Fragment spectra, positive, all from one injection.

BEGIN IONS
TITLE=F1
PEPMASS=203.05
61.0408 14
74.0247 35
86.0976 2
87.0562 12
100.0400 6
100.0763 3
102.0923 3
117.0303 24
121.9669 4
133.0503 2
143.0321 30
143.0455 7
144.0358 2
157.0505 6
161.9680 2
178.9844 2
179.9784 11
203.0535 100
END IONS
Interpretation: Fragments with one fitting formula: 143.0455 C5H7N2O3+, 100.0763 C5H10NO+, 100.0400 C4H6NO2+, 87.0562 C3H7N2O+, 74.0247 C2H4NO2+. Observed at 9.4 min.

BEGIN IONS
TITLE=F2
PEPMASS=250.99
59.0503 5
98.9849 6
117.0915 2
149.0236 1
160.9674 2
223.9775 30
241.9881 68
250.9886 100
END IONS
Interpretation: Likely inorganic or metal-containing ion. (p = 0.80). Observed at 9.1 min.

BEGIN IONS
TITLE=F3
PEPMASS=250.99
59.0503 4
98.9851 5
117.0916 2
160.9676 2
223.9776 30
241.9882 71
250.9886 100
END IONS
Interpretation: Likely inorganic or metal-containing ion. (p = 0.80). Observed at 9.5 min.

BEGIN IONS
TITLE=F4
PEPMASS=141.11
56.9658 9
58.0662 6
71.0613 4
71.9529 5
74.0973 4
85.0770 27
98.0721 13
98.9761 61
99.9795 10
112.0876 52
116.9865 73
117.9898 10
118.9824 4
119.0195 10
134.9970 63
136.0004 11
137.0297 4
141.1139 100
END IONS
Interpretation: No annotation. Observed at 9.2 min.

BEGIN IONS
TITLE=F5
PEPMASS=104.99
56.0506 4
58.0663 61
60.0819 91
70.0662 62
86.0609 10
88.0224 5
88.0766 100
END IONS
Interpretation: Not annotated. Observed at 9.5 min.

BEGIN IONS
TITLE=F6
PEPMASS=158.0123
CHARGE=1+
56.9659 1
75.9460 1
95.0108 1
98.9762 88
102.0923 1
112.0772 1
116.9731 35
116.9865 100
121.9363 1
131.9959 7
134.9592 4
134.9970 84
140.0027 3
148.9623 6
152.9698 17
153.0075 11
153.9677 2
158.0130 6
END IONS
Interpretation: Likely inorganic or metal-containing ion. (p = 0.80). Observed at 9.2 min.

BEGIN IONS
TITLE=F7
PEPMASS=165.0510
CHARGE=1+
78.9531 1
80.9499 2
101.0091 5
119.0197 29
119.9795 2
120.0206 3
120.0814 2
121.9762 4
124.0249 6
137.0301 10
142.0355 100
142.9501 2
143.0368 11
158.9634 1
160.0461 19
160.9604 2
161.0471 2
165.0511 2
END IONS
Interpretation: Probably not a sample metabolite as such: magnesium adduct ion, MgC6H9N2O2+. (p = 0.94). Observed at 9.3 min.

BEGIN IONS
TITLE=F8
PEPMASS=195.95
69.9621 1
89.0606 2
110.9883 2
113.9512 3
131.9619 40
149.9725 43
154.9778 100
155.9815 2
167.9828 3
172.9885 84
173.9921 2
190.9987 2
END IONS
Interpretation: Likely inorganic or metal-containing ion. (p = 0.80). Observed at 9.2 min.

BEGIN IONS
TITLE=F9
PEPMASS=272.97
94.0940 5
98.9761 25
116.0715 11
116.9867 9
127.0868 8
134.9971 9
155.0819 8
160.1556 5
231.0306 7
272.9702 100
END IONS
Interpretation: Unassigned. Observed at 9.2 min.

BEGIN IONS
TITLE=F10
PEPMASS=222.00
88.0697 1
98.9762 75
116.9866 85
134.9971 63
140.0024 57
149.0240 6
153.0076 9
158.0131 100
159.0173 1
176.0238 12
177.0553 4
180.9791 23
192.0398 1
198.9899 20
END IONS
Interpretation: Likely metal adduct ion. (p = 0.60). Observed at 9.5 min.

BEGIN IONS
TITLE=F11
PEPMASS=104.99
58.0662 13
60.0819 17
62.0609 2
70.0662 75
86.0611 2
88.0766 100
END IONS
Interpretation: Not annotated. Observed at 9.1 min.

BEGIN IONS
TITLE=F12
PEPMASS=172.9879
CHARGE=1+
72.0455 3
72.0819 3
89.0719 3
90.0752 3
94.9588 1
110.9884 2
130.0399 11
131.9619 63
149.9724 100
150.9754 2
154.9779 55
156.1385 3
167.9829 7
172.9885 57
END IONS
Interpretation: Likely inorganic or metal-containing ion. (p = 0.80). Observed at 9.2 min.

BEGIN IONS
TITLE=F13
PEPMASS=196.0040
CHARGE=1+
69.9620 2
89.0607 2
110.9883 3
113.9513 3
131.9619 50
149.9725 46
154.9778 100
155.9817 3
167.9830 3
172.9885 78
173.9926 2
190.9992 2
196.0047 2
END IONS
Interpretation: Likely inorganic or metal-containing ion. (p = 0.80). Observed at 9.4 min.

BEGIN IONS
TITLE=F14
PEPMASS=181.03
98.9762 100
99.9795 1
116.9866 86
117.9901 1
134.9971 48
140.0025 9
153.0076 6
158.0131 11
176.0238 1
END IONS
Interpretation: Probably not a sample metabolite as such: calcium adduct ion, CaC9H10Na+. (p = 0.95). Observed at 9.3 min.

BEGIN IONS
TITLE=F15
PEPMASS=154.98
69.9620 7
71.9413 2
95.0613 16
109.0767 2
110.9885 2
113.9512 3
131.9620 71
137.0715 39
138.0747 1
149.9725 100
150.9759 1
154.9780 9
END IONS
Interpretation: Likely inorganic or metal-containing ion. (p = 0.80). Observed at 9.4 min.

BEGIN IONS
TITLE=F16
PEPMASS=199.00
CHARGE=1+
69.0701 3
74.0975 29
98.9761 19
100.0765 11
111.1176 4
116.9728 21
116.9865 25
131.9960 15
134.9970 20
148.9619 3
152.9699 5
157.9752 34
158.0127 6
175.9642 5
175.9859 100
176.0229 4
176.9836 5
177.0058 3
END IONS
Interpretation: Likely metal adduct ion. (p = 0.70). Observed at 9.3 min.

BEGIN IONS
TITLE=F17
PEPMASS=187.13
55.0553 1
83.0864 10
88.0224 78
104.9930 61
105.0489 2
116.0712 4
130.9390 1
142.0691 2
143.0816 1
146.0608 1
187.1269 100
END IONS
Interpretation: No annotation. Observed at 9.2 min.

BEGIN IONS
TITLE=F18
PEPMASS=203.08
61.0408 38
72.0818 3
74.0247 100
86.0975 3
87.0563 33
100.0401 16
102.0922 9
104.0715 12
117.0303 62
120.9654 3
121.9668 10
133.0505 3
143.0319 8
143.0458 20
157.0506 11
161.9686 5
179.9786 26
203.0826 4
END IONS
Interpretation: Fragments with one fitting formula: 143.0458 C5H7N2O3+, 104.0715 C4H10NO2+, 100.0401 C4H6NO2+, 87.0563 C3H7N2O+, 74.0247 C2H4NO2+. Observed at 9.3 min.

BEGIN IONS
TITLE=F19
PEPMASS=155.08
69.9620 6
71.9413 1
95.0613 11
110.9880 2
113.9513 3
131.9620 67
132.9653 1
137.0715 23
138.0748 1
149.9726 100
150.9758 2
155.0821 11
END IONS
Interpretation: Unknown. Observed at 9.4 min.

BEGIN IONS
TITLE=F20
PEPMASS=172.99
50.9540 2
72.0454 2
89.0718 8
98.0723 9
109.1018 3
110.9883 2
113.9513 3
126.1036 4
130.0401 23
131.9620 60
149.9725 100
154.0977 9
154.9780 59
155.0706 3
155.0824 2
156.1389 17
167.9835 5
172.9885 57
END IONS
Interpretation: Likely inorganic or metal-containing ion. (p = 0.80). Observed at 9.3 min.

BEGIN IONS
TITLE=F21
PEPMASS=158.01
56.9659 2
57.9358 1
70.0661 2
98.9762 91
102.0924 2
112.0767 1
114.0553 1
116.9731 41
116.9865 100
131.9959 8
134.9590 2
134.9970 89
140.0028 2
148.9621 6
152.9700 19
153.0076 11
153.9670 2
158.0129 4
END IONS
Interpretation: Likely inorganic or metal-containing ion. (p = 0.80). Observed at 9.4 min.

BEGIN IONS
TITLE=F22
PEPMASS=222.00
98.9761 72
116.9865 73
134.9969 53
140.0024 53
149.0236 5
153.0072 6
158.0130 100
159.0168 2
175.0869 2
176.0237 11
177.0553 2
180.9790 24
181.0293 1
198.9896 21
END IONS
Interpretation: Likely metal adduct ion. (p = 0.60). Observed at 9.1 min.

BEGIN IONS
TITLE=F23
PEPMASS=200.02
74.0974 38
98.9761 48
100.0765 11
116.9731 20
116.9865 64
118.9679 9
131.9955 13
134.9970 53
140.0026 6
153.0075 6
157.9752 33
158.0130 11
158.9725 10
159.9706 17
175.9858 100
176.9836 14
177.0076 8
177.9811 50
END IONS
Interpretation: Unassigned. Observed at 9.2 min.

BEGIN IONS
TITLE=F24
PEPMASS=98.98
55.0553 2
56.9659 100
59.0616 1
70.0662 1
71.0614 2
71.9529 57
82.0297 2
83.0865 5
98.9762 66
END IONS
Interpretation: Likely inorganic or metal-containing ion. (p = 0.80). Observed at 9.4 min.

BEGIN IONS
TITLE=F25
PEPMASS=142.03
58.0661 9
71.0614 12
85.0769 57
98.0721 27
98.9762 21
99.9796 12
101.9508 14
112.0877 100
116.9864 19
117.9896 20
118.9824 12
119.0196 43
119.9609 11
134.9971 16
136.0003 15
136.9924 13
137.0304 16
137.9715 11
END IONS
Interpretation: Not annotated. Observed at 9.2 min.

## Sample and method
Sample origin: Avena barbata
Acquired on: Q Exactive
Preparation in this study: Root exudates extracted with methanol; LC-MS/MS on Q Exactive in positive ionization mode.
Study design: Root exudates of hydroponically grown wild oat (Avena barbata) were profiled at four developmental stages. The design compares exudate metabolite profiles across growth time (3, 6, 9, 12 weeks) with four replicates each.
Extract: methanol
Method: positive mode, MS/MS, Q Exactive
Material: root exudate
Time: 6 weeks
Setting: hydroponic culture
Dataset: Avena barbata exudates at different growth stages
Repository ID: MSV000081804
